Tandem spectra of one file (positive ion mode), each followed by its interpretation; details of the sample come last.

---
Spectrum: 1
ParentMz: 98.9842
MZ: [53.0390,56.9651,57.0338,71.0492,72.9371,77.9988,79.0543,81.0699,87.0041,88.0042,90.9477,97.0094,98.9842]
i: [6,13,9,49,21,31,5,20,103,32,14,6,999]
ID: Not annotated. Retention time: 1.0 min.

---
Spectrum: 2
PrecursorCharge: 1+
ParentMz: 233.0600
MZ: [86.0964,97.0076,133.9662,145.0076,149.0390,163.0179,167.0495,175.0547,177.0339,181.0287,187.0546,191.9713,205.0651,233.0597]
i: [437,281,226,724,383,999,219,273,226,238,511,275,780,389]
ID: Losses from the precursor: CO to 205.0651, CH2O2 to 187.0546. By mass alone: 86.0964 C5H12N+. Often a marker: 86.0964 (leucine or isoleucine immonium); isomers are possible. Retention time: 1.0 min.

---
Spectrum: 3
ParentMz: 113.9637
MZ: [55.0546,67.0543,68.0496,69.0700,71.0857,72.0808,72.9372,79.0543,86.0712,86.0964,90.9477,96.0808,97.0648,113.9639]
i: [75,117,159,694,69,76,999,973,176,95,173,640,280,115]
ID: Likely iron adduct ion: FeC2H4NO+. Confidence 0.97. Retention time: 1.0 min.

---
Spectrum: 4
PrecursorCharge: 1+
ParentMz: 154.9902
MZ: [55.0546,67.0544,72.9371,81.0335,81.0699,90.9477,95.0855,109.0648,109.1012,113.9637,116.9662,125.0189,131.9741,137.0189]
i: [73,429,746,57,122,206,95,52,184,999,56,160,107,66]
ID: Likely iron adduct ion: FeC4H7N2O+. Confidence 0.91. Retention time: 1.0 min.

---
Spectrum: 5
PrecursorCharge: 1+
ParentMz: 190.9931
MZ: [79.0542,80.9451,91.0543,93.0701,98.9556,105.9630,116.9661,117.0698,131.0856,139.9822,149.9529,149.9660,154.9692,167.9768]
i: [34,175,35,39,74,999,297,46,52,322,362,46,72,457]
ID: Likely inorganic or metal-containing ion. Confidence 0.80. Retention time: 1.0 min.

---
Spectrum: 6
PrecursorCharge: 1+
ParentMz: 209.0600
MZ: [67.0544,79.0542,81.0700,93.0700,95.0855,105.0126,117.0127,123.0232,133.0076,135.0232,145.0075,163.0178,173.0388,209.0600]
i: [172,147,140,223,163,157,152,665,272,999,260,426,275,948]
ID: Losses from the precursor: 2 H2O to 173.0388, C2H6O to 163.0178. By mass alone: 67.0544 C5H7+. Candidate ion formulas, none certain: C14H9O2+ (score 0.43, explains 61%). Retention time: 1.0 min.

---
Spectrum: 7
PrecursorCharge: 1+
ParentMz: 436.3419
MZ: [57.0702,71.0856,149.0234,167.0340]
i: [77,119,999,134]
ion: ["C4H9+","C5H11+","C8H5O3+","C8H7O4+"]
ID: C26H46NO4+; most likely C26H42O4 as [M+NH4]+. No structure assigned. Class: Benzene and substituted derivatives. Confidence 0.93. Retention time: 1.0 min.
Structure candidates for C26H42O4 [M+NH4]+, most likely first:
Dinonyl phthalate, CCCCCCCCCOC(=O)c1ccccc1C(=O)OCCCCCCCCC, p=11%
Octyl decyl phthalate, CCCCCCCCCCOC(=O)c1ccccc1C(=O)OCCCCCCCC, p=5%
1-O-heptyl 2-O-undecyl benzene-1,2-dicarboxylate, CCCCCCCCCCCOC(=O)c1ccccc1C(=O)OCCCCCCC, p=4%
bis(2-ethylheptyl) benzene-1,2-dicarboxylate, CCCCCC(CC)COC(=O)c1ccccc1C(=O)OCC(CC)CCCCC, p=3%
other, p=77%

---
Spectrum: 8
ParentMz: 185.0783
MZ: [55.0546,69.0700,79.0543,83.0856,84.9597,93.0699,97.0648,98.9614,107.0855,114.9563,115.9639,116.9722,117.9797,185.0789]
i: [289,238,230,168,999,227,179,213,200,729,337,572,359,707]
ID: Ion formula C7H14NaO4+; adduct and structure open. Some main peaks are unassigned, so the spectrum may be mixed. Retention time: 1.0 min.

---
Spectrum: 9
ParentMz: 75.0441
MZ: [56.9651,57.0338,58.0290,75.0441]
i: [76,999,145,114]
ion: [null,"C3H5O+ loss of H2O",null,"precursor"]
ID: C3H7O2+; most likely C3H6O2 as [M+H]+. No structure assigned. Confidence 0.98. Retention time: 1.0 min.
Structure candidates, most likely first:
propionate, CCC(=O)O as [M+H]+, p=25%
Reuterin, O=CCCO as [M+H]+, p=13%
Hydroxyacetone, CC(=O)CO as [M+H]+, p=11%
Glycerol, OCC(O)CO as [M+H-H2O]+, p=5%
other, p=46%

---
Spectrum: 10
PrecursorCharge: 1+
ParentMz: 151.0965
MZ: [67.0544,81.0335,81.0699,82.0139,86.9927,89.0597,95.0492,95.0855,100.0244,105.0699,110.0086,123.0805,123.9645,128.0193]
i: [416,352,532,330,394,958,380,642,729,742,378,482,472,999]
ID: Ion formula C6H15O4+; adduct and structure open. Some main peaks are unassigned, so the spectrum may be mixed. Retention time: 1.1 min.

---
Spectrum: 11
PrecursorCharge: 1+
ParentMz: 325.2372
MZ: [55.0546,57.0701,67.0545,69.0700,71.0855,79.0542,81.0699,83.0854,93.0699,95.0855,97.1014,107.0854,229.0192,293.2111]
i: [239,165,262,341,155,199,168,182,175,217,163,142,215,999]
ion: ["C4H7+","C4H9+","C5H7+","C5H9+","C5H11+","C6H7+","C6H9+","C6H11+","C7H9+","C7H11+","C7H13+","C8H11+",null,"C18H29O3+ loss of CH4O"]
ID: A weak lead: FA 18:3;O2 methyl ester, C19H32O4, [M+H]+. Confidence 0.63. Retention time: 1.1 min.

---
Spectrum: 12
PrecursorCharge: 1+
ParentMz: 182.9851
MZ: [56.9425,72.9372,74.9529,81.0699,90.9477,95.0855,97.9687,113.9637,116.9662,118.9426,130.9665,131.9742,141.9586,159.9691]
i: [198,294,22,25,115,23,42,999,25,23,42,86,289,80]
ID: Likely inorganic or metal-containing ion. Confidence 0.80. Retention time: 1.1 min.

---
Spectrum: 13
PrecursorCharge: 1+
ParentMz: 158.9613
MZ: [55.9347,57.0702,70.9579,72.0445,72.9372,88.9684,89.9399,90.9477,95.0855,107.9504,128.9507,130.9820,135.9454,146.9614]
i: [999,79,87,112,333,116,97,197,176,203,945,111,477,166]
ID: Likely inorganic or metal-containing ion. Confidence 0.80. Retention time: 1.1 min.

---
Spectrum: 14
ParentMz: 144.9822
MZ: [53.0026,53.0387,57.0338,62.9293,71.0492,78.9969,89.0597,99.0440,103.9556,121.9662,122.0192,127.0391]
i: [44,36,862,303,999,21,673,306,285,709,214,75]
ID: Likely inorganic or metal-containing ion. A better scan would help confirm this. Confidence 0.78. Retention time: 1.1 min.

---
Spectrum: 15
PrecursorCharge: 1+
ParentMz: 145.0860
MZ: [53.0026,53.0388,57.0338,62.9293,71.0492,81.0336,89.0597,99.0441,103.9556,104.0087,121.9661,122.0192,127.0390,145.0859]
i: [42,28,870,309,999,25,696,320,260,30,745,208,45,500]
ion: ["C3HO+ loss of C4H12O2",null,"C3H5O+ loss of C4H8O2",null,"C4H7O+ loss of C3H6O2",null,"C4H9O2+ loss of C3H4O","C5H7O2+ loss of C2H6O",null,null,null,null,null,"precursor"]
ID: Ion formula C7H13O3+; adduct and structure open. Confidence 1.00. Retention time: 1.1 min.
Structure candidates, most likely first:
1-butyrylglycerol, CCCC(=O)OCC(O)CO as [M+H-H2O]+, p=21%
3-oxopropyl butanoate, CCCC(=O)OCCC=O as [M+H]+, p=3%
other, p=76%

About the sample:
Organism or sample type: Mus musculus
Mass spectrometer: Q Exactive
Preparation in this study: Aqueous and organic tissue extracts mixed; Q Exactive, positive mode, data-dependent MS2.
This injection: extract: aqueous and organic extracts mixed; material: oesophagus tissue; method: Q Exactive, positive mode, ddMS2
Data set: Mice GIMap Oesophagus Positive
